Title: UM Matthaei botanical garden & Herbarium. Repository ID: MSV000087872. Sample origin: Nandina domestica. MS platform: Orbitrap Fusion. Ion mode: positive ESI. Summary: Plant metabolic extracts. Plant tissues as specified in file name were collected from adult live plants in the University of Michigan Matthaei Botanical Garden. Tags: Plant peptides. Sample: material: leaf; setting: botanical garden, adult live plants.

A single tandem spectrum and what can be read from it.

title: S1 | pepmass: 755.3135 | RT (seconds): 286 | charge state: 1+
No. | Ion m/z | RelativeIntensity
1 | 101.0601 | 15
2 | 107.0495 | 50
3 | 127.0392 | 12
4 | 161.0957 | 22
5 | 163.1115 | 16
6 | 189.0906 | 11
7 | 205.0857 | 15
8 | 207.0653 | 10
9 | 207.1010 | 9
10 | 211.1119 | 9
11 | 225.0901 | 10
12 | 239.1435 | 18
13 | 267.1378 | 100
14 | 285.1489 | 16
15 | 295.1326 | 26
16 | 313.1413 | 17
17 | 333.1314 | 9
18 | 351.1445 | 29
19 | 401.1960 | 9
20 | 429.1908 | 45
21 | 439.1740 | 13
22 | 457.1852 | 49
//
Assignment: Best ion formula, uncertain: C36H51O17+.
Annotated peaks: m/z 101.0601 C5H9O2+; m/z 107.0495 C7H7O+; m/z 127.0392 C6H7O3+; m/z 161.0957 C11H13O+; m/z 163.1115 C11H15O+; m/z 189.0906 C12H13O2+; m/z 205.0857 C12H13O3+; m/z 207.0653 C11H11O4+; m/z 207.1010 C12H15O3+; m/z 211.1119 C15H15O+; m/z 225.0901 C15H13O2+; m/z 239.1435 C17H19O+; m/z 267.1378 C18H19O2+; m/z 285.1489 C18H21O3+; m/z 295.1326 C19H19O3+; m/z 351.1445 C18H23O7+; m/z 401.1960 C23H29O6+; m/z 429.1908 C24H29O7+; m/z 439.1740 C25H27O7+; m/z 457.1852 C25H29O8+
